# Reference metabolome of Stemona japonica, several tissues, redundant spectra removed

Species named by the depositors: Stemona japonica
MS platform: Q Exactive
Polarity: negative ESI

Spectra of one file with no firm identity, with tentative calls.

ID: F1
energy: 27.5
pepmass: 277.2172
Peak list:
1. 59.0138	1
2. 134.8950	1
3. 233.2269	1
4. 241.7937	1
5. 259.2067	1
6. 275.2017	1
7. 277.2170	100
Composition C18H29O2-; not identified further.

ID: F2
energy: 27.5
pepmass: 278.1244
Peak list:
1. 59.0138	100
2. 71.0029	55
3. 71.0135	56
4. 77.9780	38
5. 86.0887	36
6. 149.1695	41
Ion formula probably C11H20NO7-. Much of the strong signal is not assigned to this ion.

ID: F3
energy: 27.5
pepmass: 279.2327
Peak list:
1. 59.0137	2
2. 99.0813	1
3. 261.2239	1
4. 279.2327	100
Likely the lipid FA 18:2 (C18H32O2, [M-H]-).

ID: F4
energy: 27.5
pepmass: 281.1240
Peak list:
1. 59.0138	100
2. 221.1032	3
C11H21O8-; most likely C9H18O6 as [M+CH3COO]-. No structure assigned.
Structure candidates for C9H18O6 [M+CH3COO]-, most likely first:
- 2-(hydroxymethyl)-6-propan-2-yloxyoxane-3,4,5-triol, CC(C)OC1OC(CO)C(O)C(O)C1O: 11%
- 2,5-bis(hydroxymethyl)-2-propan-2-yloxyoxolane-3,4-diol, CC(C)OC1(CO)OC(CO)C(O)C1O: 4%
- other: 85%

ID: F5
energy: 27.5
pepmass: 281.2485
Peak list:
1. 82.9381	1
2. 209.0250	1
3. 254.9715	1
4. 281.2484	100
C18H33O2-; most likely C18H34O2 as [M-H]-. No structure assigned.

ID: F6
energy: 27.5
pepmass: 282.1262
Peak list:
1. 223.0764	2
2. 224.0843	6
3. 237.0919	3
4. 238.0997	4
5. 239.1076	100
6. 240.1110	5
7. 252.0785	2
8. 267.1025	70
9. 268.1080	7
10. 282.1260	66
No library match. Tentative formulas, best first: C15H21ClNO2- (80% of fragment height); C14H21NO3P- (80% of fragment height).

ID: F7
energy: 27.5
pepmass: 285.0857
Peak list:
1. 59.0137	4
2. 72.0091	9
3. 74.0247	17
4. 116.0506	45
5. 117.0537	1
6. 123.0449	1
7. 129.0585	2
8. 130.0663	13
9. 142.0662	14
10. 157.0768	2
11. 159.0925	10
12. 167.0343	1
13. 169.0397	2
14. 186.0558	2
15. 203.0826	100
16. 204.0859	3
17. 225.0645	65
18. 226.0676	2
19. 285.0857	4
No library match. Tentative formulas, best first: C13H12F3N2O2- (88% of fragment height). Neutral losses: C2H4O2 to 225.0645. Fragments with one fitting formula: 142.0662 C10H8N-, 116.0506 C8H6N-, 74.0247 C2H4NO2-. Commonly read as 74.0247 (glycinate), though other structures fit.

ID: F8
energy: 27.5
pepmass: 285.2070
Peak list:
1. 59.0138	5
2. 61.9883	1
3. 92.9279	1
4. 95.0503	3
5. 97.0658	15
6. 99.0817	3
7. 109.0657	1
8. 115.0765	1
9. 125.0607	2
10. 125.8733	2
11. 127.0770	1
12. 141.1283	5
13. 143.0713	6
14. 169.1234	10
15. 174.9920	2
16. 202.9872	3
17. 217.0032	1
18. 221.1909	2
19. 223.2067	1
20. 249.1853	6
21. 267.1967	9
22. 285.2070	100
A weak lead: FA 16:1;O2, C16H30O4, [M-H]-.

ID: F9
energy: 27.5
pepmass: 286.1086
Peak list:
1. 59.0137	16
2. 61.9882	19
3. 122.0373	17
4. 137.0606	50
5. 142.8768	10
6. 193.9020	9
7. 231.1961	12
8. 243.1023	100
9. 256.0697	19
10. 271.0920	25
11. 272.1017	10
Ion formula probably C16H16NO4-.

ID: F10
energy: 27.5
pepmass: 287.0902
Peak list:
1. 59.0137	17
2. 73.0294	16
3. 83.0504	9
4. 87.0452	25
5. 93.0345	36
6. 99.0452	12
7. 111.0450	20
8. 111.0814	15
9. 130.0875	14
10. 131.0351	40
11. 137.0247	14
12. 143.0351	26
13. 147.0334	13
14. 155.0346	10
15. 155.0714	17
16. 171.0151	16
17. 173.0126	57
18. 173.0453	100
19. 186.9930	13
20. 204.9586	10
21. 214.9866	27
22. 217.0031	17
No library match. No formula scored well. Fragments with one fitting formula: 143.0351 C6H7O4-, 131.0351 C5H7O4-, 93.0345 C6H5O-. Commonly read as 93.0345 (phenolate), though other structures fit.

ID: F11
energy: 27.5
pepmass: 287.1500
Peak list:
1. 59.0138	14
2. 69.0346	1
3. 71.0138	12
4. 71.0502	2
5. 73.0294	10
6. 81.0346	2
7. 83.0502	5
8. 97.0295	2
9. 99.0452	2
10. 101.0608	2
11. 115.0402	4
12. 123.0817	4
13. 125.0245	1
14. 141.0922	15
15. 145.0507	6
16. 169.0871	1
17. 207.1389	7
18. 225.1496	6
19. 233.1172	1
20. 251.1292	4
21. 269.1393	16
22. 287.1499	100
Likely the lipid FA 14:2;O4 (C14H24O6, [M-H]-).

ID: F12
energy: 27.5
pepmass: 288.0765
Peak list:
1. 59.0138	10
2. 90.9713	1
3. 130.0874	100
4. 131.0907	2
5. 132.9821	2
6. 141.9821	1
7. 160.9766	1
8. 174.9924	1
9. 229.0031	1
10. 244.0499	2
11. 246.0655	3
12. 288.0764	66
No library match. Tentative formulas, best first: C8H18NO8S- (85% of fragment height). Fragments with one fitting formula: 130.0874 C6H12NO2-, 59.0138 C2H3O2-.

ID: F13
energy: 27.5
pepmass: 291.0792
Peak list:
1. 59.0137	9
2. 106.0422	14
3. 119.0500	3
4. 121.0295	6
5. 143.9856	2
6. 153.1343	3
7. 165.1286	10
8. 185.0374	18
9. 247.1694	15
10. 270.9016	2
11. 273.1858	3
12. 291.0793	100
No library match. No formula scored well. Fragments with one fitting formula: 59.0137 C2H3O2-.

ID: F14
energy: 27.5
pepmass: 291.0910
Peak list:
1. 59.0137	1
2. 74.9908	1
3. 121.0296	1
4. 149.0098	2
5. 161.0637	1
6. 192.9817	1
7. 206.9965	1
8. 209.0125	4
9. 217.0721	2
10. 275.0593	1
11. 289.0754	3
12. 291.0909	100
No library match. Tentative formulas, best first: C12H19O6S- (100% of fragment height). Top candidate: [M-H]- of C12H20O6S. Fragments with one fitting formula: 59.0137 C2H3O2-.

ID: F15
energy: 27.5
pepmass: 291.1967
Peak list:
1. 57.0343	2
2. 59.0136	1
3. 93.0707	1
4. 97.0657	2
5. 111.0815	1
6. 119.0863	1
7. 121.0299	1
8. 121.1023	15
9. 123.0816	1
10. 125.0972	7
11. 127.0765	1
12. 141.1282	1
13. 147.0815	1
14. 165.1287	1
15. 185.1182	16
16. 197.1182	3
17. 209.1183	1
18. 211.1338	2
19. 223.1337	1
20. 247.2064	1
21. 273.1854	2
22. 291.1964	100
Likely the lipid FA 18:4;O (C18H28O3, [M-H]-).

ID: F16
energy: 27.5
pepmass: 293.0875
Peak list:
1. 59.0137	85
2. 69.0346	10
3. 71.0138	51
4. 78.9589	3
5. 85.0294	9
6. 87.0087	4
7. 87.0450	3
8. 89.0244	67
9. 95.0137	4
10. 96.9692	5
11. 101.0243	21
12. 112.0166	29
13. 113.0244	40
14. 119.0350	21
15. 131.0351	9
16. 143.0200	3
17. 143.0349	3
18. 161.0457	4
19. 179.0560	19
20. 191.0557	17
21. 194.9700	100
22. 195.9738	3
C11H17O9-; most likely C11H18O9 as [M-H]-. No structure assigned.

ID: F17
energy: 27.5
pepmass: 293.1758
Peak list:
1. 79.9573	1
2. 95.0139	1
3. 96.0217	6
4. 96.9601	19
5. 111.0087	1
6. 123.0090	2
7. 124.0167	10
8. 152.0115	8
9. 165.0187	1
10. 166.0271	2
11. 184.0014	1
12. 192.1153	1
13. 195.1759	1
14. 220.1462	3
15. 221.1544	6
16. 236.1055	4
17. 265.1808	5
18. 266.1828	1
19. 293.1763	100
[M-H]- of C17H26O4: Embelin, CCCCCCCCCCCC1=C(O)C(=O)C=C(O)C1=O, or an isomer much like it.
Structure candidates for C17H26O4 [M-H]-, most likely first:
- Embelin, CCCCCCCCCCCC1=C(O)C(=O)C=C(O)C1=O: 97%
- other: 3%

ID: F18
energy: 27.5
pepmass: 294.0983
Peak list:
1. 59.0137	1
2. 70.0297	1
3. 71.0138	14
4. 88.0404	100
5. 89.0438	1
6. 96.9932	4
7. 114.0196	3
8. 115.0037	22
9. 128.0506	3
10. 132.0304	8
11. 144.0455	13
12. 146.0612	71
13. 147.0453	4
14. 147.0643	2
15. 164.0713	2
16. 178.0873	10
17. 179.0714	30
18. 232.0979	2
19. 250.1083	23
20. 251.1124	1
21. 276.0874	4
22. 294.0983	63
[M-H]- of C14H17NO6, probably 2-[3-(2-methoxyphenyl)propanoylamino]butanedioic acid, COc1ccccc1CCC(=O)NC(CC(=O)O)C(=O)O.
Structure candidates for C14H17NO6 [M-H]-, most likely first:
- 2-[3-(2-methoxyphenyl)propanoylamino]butanedioic acid, COc1ccccc1CCC(=O)NC(CC(=O)O)C(=O)O: 81%
- other: 19%

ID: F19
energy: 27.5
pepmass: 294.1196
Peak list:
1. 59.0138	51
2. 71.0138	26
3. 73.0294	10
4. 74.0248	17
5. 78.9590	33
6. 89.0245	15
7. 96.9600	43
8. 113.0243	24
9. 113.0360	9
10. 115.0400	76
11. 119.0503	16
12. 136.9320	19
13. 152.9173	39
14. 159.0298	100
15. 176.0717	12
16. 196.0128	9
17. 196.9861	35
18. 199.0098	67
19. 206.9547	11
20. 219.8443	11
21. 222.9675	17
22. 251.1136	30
Ion formula probably C11H20NO8-.

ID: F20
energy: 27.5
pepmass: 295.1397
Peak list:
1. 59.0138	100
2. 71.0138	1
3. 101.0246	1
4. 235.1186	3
C12H23O8-; most likely C10H20O6 as [M+CH3COO]-. No structure assigned.

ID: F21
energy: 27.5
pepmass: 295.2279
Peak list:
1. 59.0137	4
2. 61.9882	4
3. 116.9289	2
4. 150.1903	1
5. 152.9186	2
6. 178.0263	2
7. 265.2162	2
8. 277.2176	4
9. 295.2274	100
Composition C18H31O3-; not identified further.

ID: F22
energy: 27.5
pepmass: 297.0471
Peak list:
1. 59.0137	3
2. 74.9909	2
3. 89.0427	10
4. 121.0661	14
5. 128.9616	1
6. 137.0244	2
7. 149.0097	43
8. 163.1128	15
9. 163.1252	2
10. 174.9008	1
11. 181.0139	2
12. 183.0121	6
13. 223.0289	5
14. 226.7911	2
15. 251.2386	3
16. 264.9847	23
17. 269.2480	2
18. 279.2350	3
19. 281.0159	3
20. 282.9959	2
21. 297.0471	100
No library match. No formula scored well. Fragments with one fitting formula: 59.0137 C2H3O2-.
